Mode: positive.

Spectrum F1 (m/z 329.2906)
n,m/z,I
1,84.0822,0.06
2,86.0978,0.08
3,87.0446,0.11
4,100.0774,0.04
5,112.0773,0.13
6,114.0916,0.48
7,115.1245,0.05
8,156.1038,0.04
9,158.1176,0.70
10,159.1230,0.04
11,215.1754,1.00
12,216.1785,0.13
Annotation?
Fragments with one fitting formula: 112.0773 C6H10NO+, 87.0446 C4H7O2+, 86.0978 C5H12N+, 84.0822 C5H10N+. Ranked ion formulas (unconfirmed): C17H37N4O2+ 0.08. RT = 37 s

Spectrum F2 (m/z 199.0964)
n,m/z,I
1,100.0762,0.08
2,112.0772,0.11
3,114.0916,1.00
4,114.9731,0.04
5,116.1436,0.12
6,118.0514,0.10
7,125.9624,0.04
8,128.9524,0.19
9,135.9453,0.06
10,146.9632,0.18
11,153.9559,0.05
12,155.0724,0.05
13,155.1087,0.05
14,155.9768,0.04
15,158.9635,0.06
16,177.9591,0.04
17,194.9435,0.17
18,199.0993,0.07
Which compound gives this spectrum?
Best ion formula, uncertain: C10H15O4+. This ion alone may not settle the call. Much of the strong signal is not assigned to this ion. RT = 43 s

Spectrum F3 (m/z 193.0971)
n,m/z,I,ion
1,106.0665,0.06,C7H8N+ loss of C3H5NO2
2,121.0763,0.10,C7H9N2+ loss of C3H4O2
3,124.0757,0.08,C7H10NO+ loss of C3H3NO
4,132.0808,0.11,C9H10N+ loss of CH3NO2
5,135.0440,0.73,C8H7O2+ loss of C2H6N2
6,137.1123,0.17,
7,142.9801,0.09,
8,147.0915,0.07,C9H11N2+ loss of CH2O2
9,149.0708,0.22,C8H9N2O+ loss of C2H4O
10,149.1072,0.11,C9H13N2+ loss of CO2
11,150.0797,0.08,
12,150.0930,0.06,C9H12NO+ loss of HNCO
13,151.0863,0.11,C8H11N2O+ loss of C2H2O
14,170.9730,0.18,
15,175.0864,0.20,C10H11N2O+ loss of H2O
16,177.0658,0.79,C9H9N2O2+ loss of CH4
17,177.1020,1.00,
18,193.0969,0.65,C10H13N2O2+ precursor
Identity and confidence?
Composition C10H13N2O2+; not identified further. RT = 78 s

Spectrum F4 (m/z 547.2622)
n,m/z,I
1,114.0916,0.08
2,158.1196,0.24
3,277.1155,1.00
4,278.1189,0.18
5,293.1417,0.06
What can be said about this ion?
Ranked ion formulas (unconfirmed): C33H36N2NaO4+ 0.26. RT = 88 s

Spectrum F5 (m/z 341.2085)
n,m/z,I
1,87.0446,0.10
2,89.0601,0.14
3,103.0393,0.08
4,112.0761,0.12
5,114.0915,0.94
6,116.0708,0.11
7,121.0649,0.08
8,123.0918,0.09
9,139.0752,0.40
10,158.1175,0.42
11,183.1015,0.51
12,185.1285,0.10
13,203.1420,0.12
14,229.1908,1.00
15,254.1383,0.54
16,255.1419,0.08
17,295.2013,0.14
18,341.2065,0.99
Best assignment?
Precursor loses CH2O2 to 295.2013. Ranked ion formulas (unconfirmed): C17H29N2O5+ 0.90. The first would be C17H28N2O5 as [M+H]+. Under C17H29N2O5+: peaks explained: 295.2013 C16H27N2O3+, 254.1383 C13H20NO4+, 229.1908 C12H25N2O2+, 185.1285 C9H17N2O2+, 183.1015 C10H15O3+, 158.1175 C8H16NO2+, 139.0752 C8H11O2+, 123.0918 C7H11N2+, 121.0649 C8H9O+, 116.0708 C5H10NO2+, 114.0915 C6H12NO+, 112.0761 C6H10NO+, 103.0393 C4H7O3+, 87.0446 C4H7O2+. RT = 114 s

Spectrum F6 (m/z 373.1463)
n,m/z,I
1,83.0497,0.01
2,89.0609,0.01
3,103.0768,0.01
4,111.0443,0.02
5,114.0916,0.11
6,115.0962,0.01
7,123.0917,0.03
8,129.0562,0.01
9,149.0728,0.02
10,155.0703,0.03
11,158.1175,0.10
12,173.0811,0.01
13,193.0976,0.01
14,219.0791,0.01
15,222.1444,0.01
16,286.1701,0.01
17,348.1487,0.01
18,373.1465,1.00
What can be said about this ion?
Fragments with one fitting formula: 103.0768 C5H11O2+, 89.0609 C4H9O2+. Ranked ion formulas (unconfirmed): C12H25N2O11+ 0.38. RT = 174 s

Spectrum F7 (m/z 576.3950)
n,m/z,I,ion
1,83.0496,0.12,C5H7O+
2,87.0809,0.14,C5H11O+
3,89.0601,0.40,C4H9O2+
4,103.0756,0.53,C5H11O2+
5,111.0442,0.43,C6H7O2+
6,114.0915,0.65,
7,129.0546,0.08,C6H9O3+
8,131.1066,0.21,C7H15O2+
9,133.0858,0.07,C6H13O3+
10,147.1014,0.18,C7H15O3+
11,155.0701,0.97,
12,156.0735,0.07,
13,158.1174,1.00,C8H16NO2+
14,173.0807,0.39,
15,175.1326,0.08,C9H19O3+
16,217.1067,0.30,C10H17O5+
17,330.1906,0.14,
18,576.3943,0.08,C26H58NO12+ precursor
Which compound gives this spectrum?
Best ion formula, uncertain: C26H58NO12+. This scan alone may not settle the call. RT = 225 s

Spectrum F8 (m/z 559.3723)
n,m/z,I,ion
1,87.0445,0.13,C4H7O2+
2,87.0810,0.15,C5H11O+
3,89.0602,1.00,C4H9O2+
4,103.0757,0.90,C5H11O2+
5,114.0916,0.10,
6,117.0925,0.09,C6H13O2+
7,131.1068,0.18,C7H15O2+
8,133.0860,0.39,C6H13O3+
9,147.1015,0.20,C7H15O3+
10,149.0708,0.06,
11,155.0701,0.08,
12,158.1174,0.07,
13,173.0807,0.06,
14,177.1120,0.11,C8H17O4+
15,193.0971,0.22,
16,217.1074,0.08,C10H17O5+
17,219.0800,0.08,C16H11O+
18,233.1283,0.11,
Identity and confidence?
Best ion formula, uncertain: C26H55O12+. RT = 227 s.
Chance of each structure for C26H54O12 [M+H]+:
24% COCCOCCOCCOCCOCCOCCOCCOCCOCCOCCOCCOC(C)C
16% CCCOCCOCCOCCOCCOCCOCCOCCOCCOCCOCCOCCOC
60% other

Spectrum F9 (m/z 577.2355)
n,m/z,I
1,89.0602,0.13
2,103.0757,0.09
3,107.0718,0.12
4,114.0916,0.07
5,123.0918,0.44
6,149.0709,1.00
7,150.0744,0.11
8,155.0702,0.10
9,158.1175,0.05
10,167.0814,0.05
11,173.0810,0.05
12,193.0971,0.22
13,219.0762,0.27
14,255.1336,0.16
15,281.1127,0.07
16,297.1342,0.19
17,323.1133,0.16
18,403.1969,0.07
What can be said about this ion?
Fragments with one fitting formula: 123.0918 C7H11N2+, 89.0602 C4H9O2+. RT = 255 s

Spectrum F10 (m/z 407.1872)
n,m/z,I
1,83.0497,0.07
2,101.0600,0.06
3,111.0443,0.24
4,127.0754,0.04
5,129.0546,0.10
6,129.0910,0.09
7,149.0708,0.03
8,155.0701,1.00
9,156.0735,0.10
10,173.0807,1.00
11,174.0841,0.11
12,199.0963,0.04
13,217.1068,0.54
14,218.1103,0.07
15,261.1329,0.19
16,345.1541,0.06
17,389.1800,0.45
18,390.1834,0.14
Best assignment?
Ranked ion formulas (unconfirmed): C22H28FO6+ 0.21. RT = 267 s

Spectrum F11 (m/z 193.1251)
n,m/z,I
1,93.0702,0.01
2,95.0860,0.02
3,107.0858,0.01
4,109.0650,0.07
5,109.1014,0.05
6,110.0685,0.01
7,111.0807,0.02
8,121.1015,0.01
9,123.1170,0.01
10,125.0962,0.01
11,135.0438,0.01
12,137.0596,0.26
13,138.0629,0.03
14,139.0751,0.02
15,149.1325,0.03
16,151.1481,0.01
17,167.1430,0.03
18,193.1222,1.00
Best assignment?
Not annotated. RT = 296 s

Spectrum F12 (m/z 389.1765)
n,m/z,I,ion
1,83.0497,0.08,C5H7O+
2,101.0600,0.04,
3,111.0443,0.16,C6H7O2+
4,113.0595,0.02,
5,127.0753,0.05,C7H11O2+
6,129.0545,0.06,C6H9O3+
7,129.0910,0.06,C7H13O2+
8,149.0233,0.66,C8H5O3+
9,155.0701,1.00,
10,156.0735,0.10,
11,167.0338,0.08,C8H7O4+
12,173.0807,0.29,
13,174.0840,0.03,
14,217.1069,0.19,
15,218.1101,0.02,
16,261.1327,0.04,
17,345.1537,0.05,
18,389.1800,0.36,C25H25O4+ precursor
Best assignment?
Best ion formula, uncertain: C25H25O4+. Possibly formed in the source. RT = 326 s

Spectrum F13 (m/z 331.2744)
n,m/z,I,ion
1,106.0654,0.05,C7H8N+
2,108.0684,0.06,
3,121.0761,0.06,C7H9N2+
4,123.0918,1.00,C7H11N2+
5,124.0758,0.07,C7H10NO+
6,124.0952,0.09,
7,149.0708,0.09,C8H9N2O+ loss of C13H26
8,331.2739,0.50,C21H35N2O+ precursor
Annotation?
Best ion formula, uncertain: C21H35N2O+. RT = 396 s

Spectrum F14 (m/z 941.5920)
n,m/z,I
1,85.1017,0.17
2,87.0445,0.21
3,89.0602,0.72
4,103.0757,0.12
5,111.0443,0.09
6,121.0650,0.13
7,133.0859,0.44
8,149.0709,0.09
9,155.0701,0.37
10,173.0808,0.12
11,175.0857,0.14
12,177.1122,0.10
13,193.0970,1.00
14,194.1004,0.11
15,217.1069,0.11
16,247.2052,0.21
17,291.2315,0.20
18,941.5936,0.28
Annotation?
Fragments with one fitting formula: 89.0602 C4H9O2+, 87.0445 C4H7O2+, 85.1017 C6H13+. RT = 409 s

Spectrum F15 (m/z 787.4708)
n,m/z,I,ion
1,83.0497,0.09,C5H7O+
2,89.0601,0.08,
3,103.0757,0.45,C5H11O2+
4,111.0443,0.24,C6H7O2+
5,129.0548,0.07,C6H9O3+
6,147.1014,0.10,C7H15O3+
7,155.0701,0.86,
8,156.0737,0.07,
9,173.0808,0.27,
10,208.1015,0.07,
11,217.1068,0.25,
12,261.1330,0.06,
13,359.0282,0.15,
14,389.1805,0.06,
15,401.1798,0.06,
16,433.2063,0.08,
17,639.4068,0.05,
18,787.4708,1.00,C39H63N8O9+ precursor
What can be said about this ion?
Best ion formula, uncertain: C39H63N8O9+. The call may need more than this one scan. RT = 417 s

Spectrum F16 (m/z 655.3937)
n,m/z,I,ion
1,87.0445,0.03,C4H7O2+
2,89.0602,0.08,C4H9O2+
3,95.0164,0.04,
4,103.0757,0.43,C5H11O2+
5,104.0791,0.03,
6,111.0443,0.07,C6H7O2+
7,133.0859,0.05,C6H13O3+
8,144.0655,0.03,
9,147.0470,0.05,
10,147.1015,0.09,C7H15O3+
11,155.0701,0.25,
12,173.0808,0.08,
13,208.1014,0.04,
14,217.1069,0.07,C10H17O5+
15,219.0763,0.03,
16,507.3295,0.06,C29H47O7+ loss of C2H12O7
17,569.2839,0.03,C25H45O14+ loss of C6H14
18,655.3925,1.00,C31H59O14+ precursor
Identity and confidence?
Best ion formula, uncertain: C31H59O14+. RT = 427 s.
Chance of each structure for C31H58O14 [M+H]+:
29% CCCCCCC(=O)OCCOCCOCCOCCOCCOCCOCCOCCOCCOC(=O)CCCCC(=O)O
71% other

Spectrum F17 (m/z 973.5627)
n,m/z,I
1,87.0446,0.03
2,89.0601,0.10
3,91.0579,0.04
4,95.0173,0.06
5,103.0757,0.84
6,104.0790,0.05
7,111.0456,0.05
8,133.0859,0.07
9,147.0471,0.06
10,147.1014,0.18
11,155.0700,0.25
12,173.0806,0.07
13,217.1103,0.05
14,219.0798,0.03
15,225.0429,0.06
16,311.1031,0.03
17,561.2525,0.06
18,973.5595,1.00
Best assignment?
Fragments with one fitting formula: 111.0456 C6H7O2+, 89.0601 C4H9O2+. RT = 486 s

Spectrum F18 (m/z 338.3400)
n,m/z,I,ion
1,81.0705,0.06,C6H9+
2,83.0869,0.10,C6H11+
3,85.1026,0.05,C6H13+
4,95.0860,0.11,C7H11+
5,97.1017,0.11,C7H13+
6,100.0771,0.05,C5H10NO+
7,103.0769,0.14,
8,109.1027,0.06,C8H13+
9,111.1186,0.05,
10,135.1185,0.05,C10H15+
11,142.1245,0.06,C8H16NO+ loss of C14H28
12,149.1344,0.05,
13,156.1404,0.06,
14,170.1565,0.07,
15,181.0733,0.06,
16,184.1723,0.05,
17,217.1106,0.05,
18,338.3414,1.00,C22H44NO+ precursor
Which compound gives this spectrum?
Likely formula C22H43NO ([M+H]+, ion C22H44NO+). This scan alone may not settle the call. RT = 529 s

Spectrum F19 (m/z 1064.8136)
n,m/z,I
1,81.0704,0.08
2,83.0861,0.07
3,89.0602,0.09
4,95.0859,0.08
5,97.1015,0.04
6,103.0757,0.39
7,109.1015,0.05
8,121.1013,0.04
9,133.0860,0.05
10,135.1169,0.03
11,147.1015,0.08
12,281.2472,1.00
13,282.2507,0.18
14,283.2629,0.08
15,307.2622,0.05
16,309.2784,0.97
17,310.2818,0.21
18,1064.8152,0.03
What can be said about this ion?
Fragments with one fitting formula: 95.0859 C7H11+, 89.0602 C4H9O2+, 83.0861 C6H11+, 81.0704 C6H9+. RT = 585 s

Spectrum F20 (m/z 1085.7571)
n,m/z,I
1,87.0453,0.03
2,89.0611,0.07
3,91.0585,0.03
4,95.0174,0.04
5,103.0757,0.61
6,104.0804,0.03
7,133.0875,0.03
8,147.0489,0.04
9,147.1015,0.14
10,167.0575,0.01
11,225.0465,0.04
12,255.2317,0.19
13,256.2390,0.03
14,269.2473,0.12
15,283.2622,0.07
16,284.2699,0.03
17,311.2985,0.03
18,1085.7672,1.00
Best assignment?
Fragments with one fitting formula: 89.0611 C4H9O2+, 87.0453 C4H7O2+. RT = 632 s

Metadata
Organism or sample type: Homo sapiens
Instrument: Q Exactive
Run details: blank injection
Study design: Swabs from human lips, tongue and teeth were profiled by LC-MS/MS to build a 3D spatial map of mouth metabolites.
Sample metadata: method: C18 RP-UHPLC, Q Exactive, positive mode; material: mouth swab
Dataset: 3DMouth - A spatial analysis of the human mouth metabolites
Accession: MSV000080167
